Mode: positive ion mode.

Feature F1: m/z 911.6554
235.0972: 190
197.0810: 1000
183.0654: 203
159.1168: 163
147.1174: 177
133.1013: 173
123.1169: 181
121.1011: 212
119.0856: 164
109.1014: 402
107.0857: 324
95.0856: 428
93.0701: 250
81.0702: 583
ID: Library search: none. Formula: undetermined. Small ions: 159.1168 C12H15+, 147.1174 C11H15+, 133.1013 C10H13+, 123.1169 C9H15+, 121.1011 C9H13+, 119.0856 C9H11+, 109.1014 C8H13+, 107.0857 C8H11+, 95.0856 C7H11+, 93.0701 C7H9+, 81.0702 C6H9+. Observed at 11.5 min.

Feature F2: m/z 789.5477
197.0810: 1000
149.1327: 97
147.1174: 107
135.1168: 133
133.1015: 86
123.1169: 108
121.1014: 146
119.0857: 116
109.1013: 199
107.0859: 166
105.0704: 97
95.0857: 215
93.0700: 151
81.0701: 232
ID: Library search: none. Formula: undetermined. Small ions: 149.1327 C11H17+, 147.1174 C11H15+, 135.1168 C10H15+, 133.1015 C10H13+, 123.1169 C9H15+, 121.1014 C9H13+, 119.0857 C9H11+, 109.1013 C8H13+, 107.0859 C8H11+, 105.0704 C8H9+, 95.0857 C7H11+, 93.0700 C7H9+, 81.0701 C6H9+. Observed at 11.6 min.

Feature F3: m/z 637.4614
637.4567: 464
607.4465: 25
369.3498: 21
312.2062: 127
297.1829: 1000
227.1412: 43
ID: Tentative composition C42H62NaO3+. Another ion of the same compound would help confirm this. Estimated probability 0.68. Observed at 11.6 min.
Annotated peaks: 227.1412 C14H20NaO+ | 297.1829 C18H26NaO2+ | 312.2062 C19H29NaO2+• | 637.4567 C42H62NaO3+ precursor

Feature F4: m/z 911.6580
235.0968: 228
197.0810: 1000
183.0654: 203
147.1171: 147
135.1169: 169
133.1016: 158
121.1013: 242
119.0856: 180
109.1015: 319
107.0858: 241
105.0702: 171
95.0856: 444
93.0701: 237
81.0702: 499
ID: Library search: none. Formula: undetermined. Small ions: 147.1171 C11H15+, 135.1169 C10H15+, 133.1016 C10H13+, 121.1013 C9H13+, 119.0856 C9H11+, 109.1015 C8H13+, 107.0858 C8H11+, 105.0702 C8H9+, 95.0856 C7H11+, 93.0701 C7H9+, 81.0702 C6H9+. Observed at 11.6 min.

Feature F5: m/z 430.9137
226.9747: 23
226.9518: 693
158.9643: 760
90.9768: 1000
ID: Reads as salt cluster ion (C6H6O12Na7+). Estimated probability 0.84. Observed at 11.6 min.

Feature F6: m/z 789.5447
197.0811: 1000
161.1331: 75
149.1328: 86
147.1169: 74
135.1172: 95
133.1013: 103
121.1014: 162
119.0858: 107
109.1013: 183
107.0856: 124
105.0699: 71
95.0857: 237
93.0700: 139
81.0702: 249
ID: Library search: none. Formula: undetermined. Small ions: 161.1331 C12H17+, 149.1328 C11H17+, 147.1169 C11H15+, 135.1172 C10H15+, 133.1013 C10H13+, 121.1014 C9H13+, 119.0858 C9H11+, 109.1013 C8H13+, 107.0856 C8H11+, 105.0699 C8H9+, 95.0857 C7H11+, 93.0700 C7H9+, 81.0702 C6H9+. Observed at 11.6 min.

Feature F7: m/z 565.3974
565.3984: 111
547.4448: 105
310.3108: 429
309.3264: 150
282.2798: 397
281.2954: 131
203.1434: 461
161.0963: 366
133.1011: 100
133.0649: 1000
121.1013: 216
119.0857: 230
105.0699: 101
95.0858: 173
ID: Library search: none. Formula candidates: C30H53N4O6+ (96% of fragment height). Small ions: 133.1011 C10H13+, 121.1013 C9H13+, 119.0857 C9H11+, 105.0699 C8H9+, 95.0858 C7H11+. Observed at 11.6 min.

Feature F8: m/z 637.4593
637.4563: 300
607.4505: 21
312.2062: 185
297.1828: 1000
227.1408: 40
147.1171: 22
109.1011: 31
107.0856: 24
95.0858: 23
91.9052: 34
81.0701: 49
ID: C42H62NaO3+; most likely C42H62O3 as [M+Na]+. No structure assigned. Another ion of the same compound would help confirm this. Estimated probability 0.73. Observed at 11.6 min.
Annotated peaks: 81.0701 C6H9+ | 227.1408 C14H20NaO+ | 297.1828 C18H26NaO2+ | 312.2062 C19H29NaO2+• | 637.4563 C42H62NaO3+ precursor

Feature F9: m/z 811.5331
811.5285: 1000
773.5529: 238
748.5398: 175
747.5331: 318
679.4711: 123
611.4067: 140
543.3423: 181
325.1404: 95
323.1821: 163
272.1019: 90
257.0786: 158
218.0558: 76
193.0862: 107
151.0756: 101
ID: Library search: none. Formula: undetermined. Observed at 11.6 min.

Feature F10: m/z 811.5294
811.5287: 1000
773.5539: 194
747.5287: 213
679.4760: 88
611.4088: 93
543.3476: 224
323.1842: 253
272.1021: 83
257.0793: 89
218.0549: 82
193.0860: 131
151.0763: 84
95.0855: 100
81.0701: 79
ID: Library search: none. Formula: undetermined. Small ions: 95.0855 C7H11+, 81.0701 C6H9+. Observed at 11.7 min.

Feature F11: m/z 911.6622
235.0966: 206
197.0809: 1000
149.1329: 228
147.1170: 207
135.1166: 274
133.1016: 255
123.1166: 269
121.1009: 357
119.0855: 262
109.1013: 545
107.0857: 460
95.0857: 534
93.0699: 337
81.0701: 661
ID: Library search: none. Formula: undetermined. Small ions: 149.1329 C11H17+, 147.1170 C11H15+, 135.1166 C10H15+, 133.1016 C10H13+, 123.1166 C9H15+, 121.1009 C9H13+, 119.0855 C9H11+, 109.1013 C8H13+, 107.0857 C8H11+, 95.0857 C7H11+, 93.0699 C7H9+, 81.0701 C6H9+. Observed at 11.7 min.

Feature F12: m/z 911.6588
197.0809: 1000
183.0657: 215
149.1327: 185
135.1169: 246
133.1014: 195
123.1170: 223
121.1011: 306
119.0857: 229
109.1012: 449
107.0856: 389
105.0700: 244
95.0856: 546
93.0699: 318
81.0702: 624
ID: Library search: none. Formula: undetermined. Small ions: 149.1327 C11H17+, 135.1169 C10H15+, 133.1014 C10H13+, 123.1170 C9H15+, 121.1011 C9H13+, 119.0857 C9H11+, 109.1012 C8H13+, 107.0856 C8H11+, 105.0700 C8H9+, 95.0856 C7H11+, 93.0699 C7H9+, 81.0702 C6H9+. Observed at 11.7 min.

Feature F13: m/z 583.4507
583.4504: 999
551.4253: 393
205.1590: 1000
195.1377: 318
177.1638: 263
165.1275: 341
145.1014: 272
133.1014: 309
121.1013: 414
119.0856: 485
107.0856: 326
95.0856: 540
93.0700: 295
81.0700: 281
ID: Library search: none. Formula candidates: C41H59O2+ (100% of fragment height); C33H63N2O4S+ (100% of fragment height). Assuming C41H59O2+: peaks explained: 551.4253 C40H55O+, 205.1590 C14H21O+, 195.1377 C12H19O2+, 177.1638 C13H21+, 165.1275 C11H17O+, 145.1014 C11H13+, 133.1014 C10H13+, 121.1013 C9H13+, 119.0856 C9H11+, 107.0856 C8H11+, 95.0856 C7H11+, 93.0700 C7H9+, 81.0700 C6H9+. Precursor loses CH4O to 551.4253. Observed at 11.7 min.

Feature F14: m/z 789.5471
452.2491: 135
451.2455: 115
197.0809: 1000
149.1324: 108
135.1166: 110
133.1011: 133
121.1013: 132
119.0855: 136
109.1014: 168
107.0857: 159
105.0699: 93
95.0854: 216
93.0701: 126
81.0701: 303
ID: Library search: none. Formula: undetermined. Small ions: 149.1324 C11H17+, 135.1166 C10H15+, 133.1011 C10H13+, 121.1013 C9H13+, 119.0855 C9H11+, 109.1014 C8H13+, 107.0857 C8H11+, 105.0699 C8H9+, 95.0854 C7H11+, 93.0701 C7H9+, 81.0701 C6H9+. Observed at 11.7 min.

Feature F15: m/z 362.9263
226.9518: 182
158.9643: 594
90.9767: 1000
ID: Likely inorganic or metal-containing ion. Estimated probability 0.80. Observed at 11.7 min.

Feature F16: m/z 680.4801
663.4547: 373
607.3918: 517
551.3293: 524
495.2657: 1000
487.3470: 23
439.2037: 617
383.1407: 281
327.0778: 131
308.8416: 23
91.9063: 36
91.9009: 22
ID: Likely Tris(2,4-di-tert-butylphenyl)phosphate, CC(C)(C)c1ccc(OP(=O)(Oc2ccc(C(C)(C)C)cc2C(C)(C)C)Oc2ccc(C(C)(C)C)cc2C(C)(C)C)c(C(C)(C)C)c1 (C42H63O4P, [M+NH4]+). Likely class: Organic phosphoric acids and derivatives. Estimated probability 0.84. Observed at 11.8 min.
Candidates for C42H63O4P [M+NH4]+, with the chance of each: Tris(2,4-di-tert-butylphenyl)phosphate, CC(C)(C)c1ccc(OP(=O)(Oc2ccc(C(C)(C)C)cc2C(C)(C)C)Oc2ccc(C(C)(C)C)cc2C(C)(C)C)c(C(C)(C)C)c1: 84% | something else: 16%
Annotated peaks: 327.0778 C18H16O4P+ | 383.1407 C22H24O4P+ | 439.2037 C26H32O4P+ | 495.2657 C30H40O4P+ (loss of C12H27N) | 551.3293 C34H48O4P+ (loss of C8H19N) | 607.3918 C38H56O4P+ (loss of C4H11N) | 663.4547 C42H64O4P+ (loss of NH3)

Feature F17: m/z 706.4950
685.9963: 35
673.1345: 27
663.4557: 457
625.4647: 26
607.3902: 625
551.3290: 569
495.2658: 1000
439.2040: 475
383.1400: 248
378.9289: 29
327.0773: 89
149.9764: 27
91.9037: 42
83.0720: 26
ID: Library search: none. Formula candidates: C46H64N3O3+ (76% of fragment height). Observed at 11.9 min.

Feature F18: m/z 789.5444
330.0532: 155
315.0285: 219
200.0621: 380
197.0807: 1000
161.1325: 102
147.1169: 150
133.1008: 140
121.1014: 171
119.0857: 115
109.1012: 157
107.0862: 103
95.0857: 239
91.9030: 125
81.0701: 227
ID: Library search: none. Formula: undetermined. Small ions: 161.1325 C12H17+, 147.1169 C11H15+, 133.1008 C10H13+, 121.1014 C9H13+, 119.0857 C9H11+, 109.1012 C8H13+, 107.0862 C8H11+, 95.0857 C7H11+, 81.0701 C6H9+. Observed at 11.9 min.

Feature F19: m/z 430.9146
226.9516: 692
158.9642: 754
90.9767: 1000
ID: Reads as salt cluster ion (C6H6O12Na7+). Estimated probability 0.84. Observed at 12.0 min.

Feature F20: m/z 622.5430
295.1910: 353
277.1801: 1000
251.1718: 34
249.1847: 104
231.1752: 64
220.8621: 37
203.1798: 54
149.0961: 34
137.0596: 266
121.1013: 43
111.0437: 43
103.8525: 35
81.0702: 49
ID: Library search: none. Formula candidates: C38H72NO5+ (87% of fragment height). If right, neutral C38H68O5, [M+NH4]+. Assuming C38H72NO5+: peaks explained: 295.1910 C17H27O4+, 277.1801 C17H25O3+, 249.1847 C16H25O2+, 231.1752 C16H23O+, 203.1798 C15H23+, 137.0596 C8H9O2+, 121.1013 C9H13+, 111.0437 C6H7O2+, 81.0702 C6H9+. Observed at 12.0 min.

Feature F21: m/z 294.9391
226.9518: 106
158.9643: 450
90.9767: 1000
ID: Likely inorganic or metal-containing ion. Estimated probability 0.80. Observed at 12.0 min.

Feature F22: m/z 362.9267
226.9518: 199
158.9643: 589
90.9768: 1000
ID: Likely inorganic or metal-containing ion. Estimated probability 0.80. Observed at 12.0 min.

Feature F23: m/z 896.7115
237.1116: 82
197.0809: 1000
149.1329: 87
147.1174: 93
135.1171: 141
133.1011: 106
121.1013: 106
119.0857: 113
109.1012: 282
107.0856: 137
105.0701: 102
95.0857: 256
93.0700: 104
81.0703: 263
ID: Tentative composition C59H94NO5+. Estimated probability 0.50. Observed at 12.0 min.
Annotated peaks: 81.0703 C6H9+ | 93.0700 C7H9+ | 95.0857 C7H11+ | 105.0701 C8H9+ | 107.0856 C8H11+ | 109.1012 C8H13+ | 119.0857 C9H11+ | 121.1013 C9H13+ | 133.1011 C10H13+ | 135.1171 C10H15+ | 147.1174 C11H15+ | 149.1329 C11H17+ | 197.0809 C10H13O4+ | 237.1116 C13H17O4+

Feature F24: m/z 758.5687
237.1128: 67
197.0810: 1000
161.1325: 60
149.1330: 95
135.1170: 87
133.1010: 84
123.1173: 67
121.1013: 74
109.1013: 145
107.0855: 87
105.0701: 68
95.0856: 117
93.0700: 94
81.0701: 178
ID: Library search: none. Formula candidates: C42H81NO8P+ (97% of fragment height). If right, neutral C42H80NO8P, [M+H]+. Assuming C42H81NO8P+: peaks explained: 237.1128 C13H17O4+, 197.0810 C10H13O4+, 161.1325 C12H17+, 149.1330 C11H17+, 135.1170 C10H15+, 133.1010 C10H13+, 123.1173 C9H15+, 121.1013 C9H13+, 109.1013 C8H13+, 107.0855 C8H11+, 105.0701 C8H9+, 95.0856 C7H11+, 93.0700 C7H9+, 81.0701 C6H9+. Observed at 12.1 min.

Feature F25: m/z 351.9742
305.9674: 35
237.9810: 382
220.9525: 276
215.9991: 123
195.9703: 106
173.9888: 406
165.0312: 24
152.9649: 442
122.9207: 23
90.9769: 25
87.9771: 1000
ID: Likely inorganic or metal-containing ion. Estimated probability 0.80. Observed at 12.1 min.

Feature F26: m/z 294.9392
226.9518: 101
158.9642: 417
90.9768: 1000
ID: Likely inorganic or metal-containing ion. Estimated probability 0.80. Observed at 12.1 min.

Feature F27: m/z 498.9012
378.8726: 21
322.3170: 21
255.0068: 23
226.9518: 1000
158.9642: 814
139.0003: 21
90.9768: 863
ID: Reads as salt cluster ion (C7H3O10F6Na6+). Estimated probability 0.96. Observed at 12.2 min.

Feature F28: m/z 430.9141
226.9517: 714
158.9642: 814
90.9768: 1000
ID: Reads as salt cluster ion (C6H6O12Na7+). Estimated probability 0.84. Observed at 12.2 min.

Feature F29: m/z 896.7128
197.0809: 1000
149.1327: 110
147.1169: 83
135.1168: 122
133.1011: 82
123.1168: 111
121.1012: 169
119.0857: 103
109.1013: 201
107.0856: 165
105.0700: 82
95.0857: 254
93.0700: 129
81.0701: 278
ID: Tentative composition C59H94NO5+. Estimated probability 0.50. Observed at 12.2 min.
Annotated peaks: 81.0701 C6H9+ | 93.0700 C7H9+ | 95.0857 C7H11+ | 105.0700 C8H9+ | 107.0856 C8H11+ | 109.1013 C8H13+ | 119.0857 C9H11+ | 121.1012 C9H13+ | 123.1168 C9H15+ | 133.1011 C10H13+ | 135.1168 C10H15+ | 147.1169 C11H15+ | 149.1327 C11H17+ | 197.0809 C10H13O4+

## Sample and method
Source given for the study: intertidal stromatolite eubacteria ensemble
Instrument: Q Exactive
Preparation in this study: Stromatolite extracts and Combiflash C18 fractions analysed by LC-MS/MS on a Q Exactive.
Sample metadata: setting: intertidal pool
Title: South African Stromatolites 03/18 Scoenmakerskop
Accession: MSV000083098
